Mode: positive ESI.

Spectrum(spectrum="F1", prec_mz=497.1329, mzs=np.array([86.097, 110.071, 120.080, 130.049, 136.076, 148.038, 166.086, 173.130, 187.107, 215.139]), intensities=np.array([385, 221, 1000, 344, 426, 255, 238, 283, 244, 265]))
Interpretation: Likely formula C20H24N4O9S ([M+H]+, ion C20H25N4O9S+). A better scan would help confirm this. RT 3.0 min.
Peak assignments: 86.097 C5H12N+; 110.071 C5H8N3+; 130.049 C5H8NO3+; 136.076 C8H10NO+; 148.038 C6H4N4O+•; 166.086 C9H12NO2+; 187.107 C8H15N2O3+; 215.139 C10H19N2O3+

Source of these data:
Organism: Mus musculus
MS platform: impact
Sample: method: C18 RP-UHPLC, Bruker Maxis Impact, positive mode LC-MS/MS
